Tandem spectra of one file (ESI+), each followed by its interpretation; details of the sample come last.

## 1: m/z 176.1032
  [84.044,11] "C4H6NO+ loss of C2H8N2O2"
  [97.063,20]
  [113.072,14] "C5H9N2O+ loss of CH5NO2"
  [115.086,16] "C5H11N2O+ loss of CH3NO2"
  [115.979,13]
  [116.071,27] "C5H10NO2+ loss of CH4N2O"
  [118.081,8]
  [123.038,8]
  [129.090,7]
  [130.100,10]
  [131.020,7]
  [135.941,9]
  [139.084,7]
  [140.079,10]
  [141.093,36]
  [141.148,3]
  [149.031,8]
  [156.993,8]
  [157.045,7]
  [157.091,15]
  [157.971,6]
  [158.975,4]
  [159.075,100] "C6H11N2O3+ loss of NH3"
  [159.100,29]
  [164.044,9]
  [171.025,10]
  [176.099,39]
Assignment: Likely formula C6H13N3O3 ([M+H]+, ion C6H14N3O3+). RT = 0.8 min.
Ranked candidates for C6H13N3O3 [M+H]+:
  Citrulline, NC(=O)NCCCC(N)C(=O)O: 25%
  other: 75%

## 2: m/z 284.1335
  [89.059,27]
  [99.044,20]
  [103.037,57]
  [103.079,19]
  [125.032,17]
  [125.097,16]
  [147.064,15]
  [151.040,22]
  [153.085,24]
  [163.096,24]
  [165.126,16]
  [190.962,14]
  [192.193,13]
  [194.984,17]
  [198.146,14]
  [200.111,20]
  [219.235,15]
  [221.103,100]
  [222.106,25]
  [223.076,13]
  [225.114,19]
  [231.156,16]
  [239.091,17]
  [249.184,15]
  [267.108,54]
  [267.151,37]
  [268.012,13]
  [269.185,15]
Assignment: Ion formula probably C11H18N5O4+. This scan alone may not settle the call. RT = 1.8 min

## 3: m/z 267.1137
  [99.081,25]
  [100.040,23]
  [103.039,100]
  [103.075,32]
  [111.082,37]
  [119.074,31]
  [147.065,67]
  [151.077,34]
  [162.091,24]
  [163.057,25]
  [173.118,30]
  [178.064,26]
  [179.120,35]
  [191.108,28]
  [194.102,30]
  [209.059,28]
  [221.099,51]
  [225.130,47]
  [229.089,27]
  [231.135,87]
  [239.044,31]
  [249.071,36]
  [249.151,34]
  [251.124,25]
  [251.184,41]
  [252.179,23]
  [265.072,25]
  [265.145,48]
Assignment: Ion formula probably C16H15N2O2+. This scan alone may not settle the call. RT = 1.9 min

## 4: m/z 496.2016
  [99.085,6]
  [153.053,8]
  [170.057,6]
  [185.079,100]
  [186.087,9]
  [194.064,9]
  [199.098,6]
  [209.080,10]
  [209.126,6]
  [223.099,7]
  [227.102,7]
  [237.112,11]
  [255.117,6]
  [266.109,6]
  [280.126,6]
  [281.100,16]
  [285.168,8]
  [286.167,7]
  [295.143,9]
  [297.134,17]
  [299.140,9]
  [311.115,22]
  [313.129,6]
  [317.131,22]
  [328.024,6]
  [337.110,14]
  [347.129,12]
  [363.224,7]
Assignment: The ion is C20H34NO13+. This scan alone may not settle the call. Some main peaks are unassigned, so the spectrum may be mixed. RT = 1.9 min

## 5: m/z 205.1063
  [84.074,12]
  [112.092,18]
  [114.069,11]
  [123.080,31] "C8H11O+ loss of CH6O4"
  [124.081,14]
  [125.099,9]
  [127.111,9] "C8H15O+ loss of CH2O4"
  [132.100,10]
  [141.091,7] "C8H13O2+ loss of CH2O2 + H2O"
  [142.084,10]
  [144.103,6]
  [151.044,12]
  [151.073,57]
  [156.092,9]
  [159.103,8]
  [161.086,13]
  [168.076,9]
  [168.114,6]
  [169.085,48] "C9H13O3+ loss of 2 H2O"
  [170.090,10]
  [171.089,7]
  [171.101,7]
  [187.096,100] "C9H15O4+ loss of H2O"
  [189.083,8]
  [189.108,12]
  [192.034,12]
  [195.049,8]
  [201.031,8]
Assignment: Likely formula C9H16O5 ([M+H]+, ion C9H17O5+). RT = 2.0 min

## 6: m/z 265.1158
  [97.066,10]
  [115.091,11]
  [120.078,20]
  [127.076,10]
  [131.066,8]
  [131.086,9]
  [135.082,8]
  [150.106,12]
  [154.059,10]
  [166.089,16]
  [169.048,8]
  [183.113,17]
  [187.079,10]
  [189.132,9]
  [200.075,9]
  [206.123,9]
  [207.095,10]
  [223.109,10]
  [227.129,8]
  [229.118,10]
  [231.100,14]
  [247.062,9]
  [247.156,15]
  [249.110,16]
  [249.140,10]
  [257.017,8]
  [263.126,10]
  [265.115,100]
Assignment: By mass alone: 127.076 C7H11O2+, 97.066 C6H9O+. RT = 2.0 min

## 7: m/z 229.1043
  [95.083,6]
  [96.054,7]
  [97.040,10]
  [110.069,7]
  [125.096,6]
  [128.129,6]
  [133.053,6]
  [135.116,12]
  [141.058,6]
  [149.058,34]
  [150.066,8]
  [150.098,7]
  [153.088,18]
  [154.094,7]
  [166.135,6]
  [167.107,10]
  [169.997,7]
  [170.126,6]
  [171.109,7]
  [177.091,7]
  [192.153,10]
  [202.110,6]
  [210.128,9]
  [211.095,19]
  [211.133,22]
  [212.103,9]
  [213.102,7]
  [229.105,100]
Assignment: No annotation. RT = 2.1 min

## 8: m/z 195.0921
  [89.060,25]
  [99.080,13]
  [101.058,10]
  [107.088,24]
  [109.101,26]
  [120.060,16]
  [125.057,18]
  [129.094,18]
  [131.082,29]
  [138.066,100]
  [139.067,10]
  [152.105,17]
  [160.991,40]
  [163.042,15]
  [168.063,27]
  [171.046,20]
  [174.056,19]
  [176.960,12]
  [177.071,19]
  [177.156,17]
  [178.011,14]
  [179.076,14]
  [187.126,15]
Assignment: Losses from the precursor: C2H5NO2 to 120.060. By mass alone: 109.101 C8H13+, 89.060 C4H9O2+. Possible markers: 89.060 (polyethylene glycol unit). RT = 2.2 min

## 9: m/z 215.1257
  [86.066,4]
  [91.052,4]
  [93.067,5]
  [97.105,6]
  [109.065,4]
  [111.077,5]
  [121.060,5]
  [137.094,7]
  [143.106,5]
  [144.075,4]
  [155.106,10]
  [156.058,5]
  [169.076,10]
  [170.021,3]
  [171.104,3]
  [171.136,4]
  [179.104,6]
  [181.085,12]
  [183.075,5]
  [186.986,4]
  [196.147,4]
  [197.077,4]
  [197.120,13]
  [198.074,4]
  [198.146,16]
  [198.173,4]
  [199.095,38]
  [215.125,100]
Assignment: Losses from the precursor: 2 H2O to 179.104, CO2 to 171.136, C2H4O2 to 155.106. By mass alone: 144.075 C5H10N3O2+. RT = 2.2 min

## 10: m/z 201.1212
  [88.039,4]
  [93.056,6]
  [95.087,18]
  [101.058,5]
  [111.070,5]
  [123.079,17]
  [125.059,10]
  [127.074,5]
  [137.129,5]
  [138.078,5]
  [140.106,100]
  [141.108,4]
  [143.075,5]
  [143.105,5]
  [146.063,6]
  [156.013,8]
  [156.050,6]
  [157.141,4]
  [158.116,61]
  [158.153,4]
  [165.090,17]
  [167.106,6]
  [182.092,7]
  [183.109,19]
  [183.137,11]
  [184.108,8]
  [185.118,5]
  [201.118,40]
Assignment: Losses from the precursor: H2O to 183.109, HNCO to 158.116. RT = 2.2 min

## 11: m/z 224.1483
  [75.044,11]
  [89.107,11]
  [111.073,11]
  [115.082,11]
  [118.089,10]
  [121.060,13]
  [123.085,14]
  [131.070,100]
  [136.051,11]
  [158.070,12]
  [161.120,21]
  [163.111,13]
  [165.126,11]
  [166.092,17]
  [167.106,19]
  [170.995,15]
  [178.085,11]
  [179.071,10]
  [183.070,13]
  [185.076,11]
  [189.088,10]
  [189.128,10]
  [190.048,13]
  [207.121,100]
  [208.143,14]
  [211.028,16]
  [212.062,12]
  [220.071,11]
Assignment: Ion formula probably C9H22NO5+. RT = 2.3 min

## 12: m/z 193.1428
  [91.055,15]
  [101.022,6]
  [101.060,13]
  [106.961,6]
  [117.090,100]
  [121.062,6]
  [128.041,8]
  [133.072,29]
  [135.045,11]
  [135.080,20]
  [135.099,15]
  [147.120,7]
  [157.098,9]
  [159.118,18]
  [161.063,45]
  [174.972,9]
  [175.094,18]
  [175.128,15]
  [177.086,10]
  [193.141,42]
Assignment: Ion formula probably C9H21O4+. RT = 2.3 min

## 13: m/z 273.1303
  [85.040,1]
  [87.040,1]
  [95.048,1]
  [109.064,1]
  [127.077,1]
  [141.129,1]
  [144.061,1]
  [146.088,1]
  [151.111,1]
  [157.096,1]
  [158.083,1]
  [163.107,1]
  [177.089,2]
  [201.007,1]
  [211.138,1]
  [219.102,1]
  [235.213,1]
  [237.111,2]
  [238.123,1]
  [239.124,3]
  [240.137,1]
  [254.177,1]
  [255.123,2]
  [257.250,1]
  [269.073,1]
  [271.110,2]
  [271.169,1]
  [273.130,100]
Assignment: By mass alone: 163.107 C6H15N2O3+. RT = 2.7 min

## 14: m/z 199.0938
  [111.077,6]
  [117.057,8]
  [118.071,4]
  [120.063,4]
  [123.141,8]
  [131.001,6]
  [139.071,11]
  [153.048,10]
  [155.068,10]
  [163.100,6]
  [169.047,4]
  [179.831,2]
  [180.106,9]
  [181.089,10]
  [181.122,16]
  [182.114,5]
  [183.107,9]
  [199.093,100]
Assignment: Ion formula probably C8H16NaO4+. RT = 2.7 min

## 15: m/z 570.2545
  [181.049,48] "C9H9O4+"
  [182.051,6]
  [189.088,9]
  [199.061,7]
  [201.094,4]
  [219.101,100] "C13H15O3+"
  [220.101,11]
  [237.111,36] "C13H17O4+"
  [238.111,7]
  [239.091,4]
  [267.156,8]
  [281.133,4]
  [283.082,4]
  [283.152,4]
  [293.138,3]
  [311.150,3]
  [319.122,3]
  [323.146,12] "C17H23O6+"
  [324.156,4]
  [325.088,3]
  [325.156,13]
  [325.189,4]
  [326.159,3]
  [327.145,4]
  [337.106,10]
  [338.103,3]
  [343.103,11] "C15H19O9+"
  [344.106,5]
Assignment: [M+NH4]+ of C27H36O12; a weak lead is COc1cc2c(cc1OC1OC(CO)C(O)C(O)C1O)C(c1cc(OC)c(O)c(OC)c1)C(CO)C(CO)C2 or something close to it. RT = 2.8 min

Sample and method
Study organism: Homo sapiens
MS platform: maXis
Preparation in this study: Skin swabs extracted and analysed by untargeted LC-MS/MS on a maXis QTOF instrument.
Project: Skin psoriasis molecular cartography study - full data - Subject 1-22
Tags: Skin, Psoriasis
Accession: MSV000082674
